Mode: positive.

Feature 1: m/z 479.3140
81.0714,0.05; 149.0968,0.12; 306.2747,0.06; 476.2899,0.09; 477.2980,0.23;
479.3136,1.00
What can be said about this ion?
Tentative composition C29H44NaO4+. This ion alone may not settle the call. Observed at 407 s.

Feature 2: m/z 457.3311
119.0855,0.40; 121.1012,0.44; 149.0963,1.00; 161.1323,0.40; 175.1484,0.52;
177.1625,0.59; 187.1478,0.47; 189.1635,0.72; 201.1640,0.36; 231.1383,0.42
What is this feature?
Assigned ions: 231.1383 C15H19O2+, 189.1635 C14H21+, 187.1478 C14H19+, 175.1484 C13H19+, 149.0963 C10H13O+, 121.1012 C9H13+. Likely formula C29H44O4 ([M+H]+, ion C29H45O4+). Observed at 421 s.
Ranked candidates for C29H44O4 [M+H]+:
  30-Norhederagenin, C=C1CCC2(C(=O)O)CCC3(C)C(=CCC4C5(C)CCC(O)C(C)(CO)C5CCC43C)C2C1 (0.09)
  CC(C)=CCCC1=C2C(CC3(C)C2CC(O)C2C4(C)CCC(O)C(C)C4CCC23C)OC1=O (0.04)
  none of these (0.87)

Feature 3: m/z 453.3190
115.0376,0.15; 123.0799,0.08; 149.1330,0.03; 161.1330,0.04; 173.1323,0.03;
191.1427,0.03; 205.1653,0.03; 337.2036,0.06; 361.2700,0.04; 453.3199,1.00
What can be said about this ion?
Likely formula C24H46O6 ([M+Na]+, ion C24H46NaO6+). This scan alone may not settle the call. Observed at 434 s.

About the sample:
Sample origin: Mus musculus
Acquired on: maXis
Preparation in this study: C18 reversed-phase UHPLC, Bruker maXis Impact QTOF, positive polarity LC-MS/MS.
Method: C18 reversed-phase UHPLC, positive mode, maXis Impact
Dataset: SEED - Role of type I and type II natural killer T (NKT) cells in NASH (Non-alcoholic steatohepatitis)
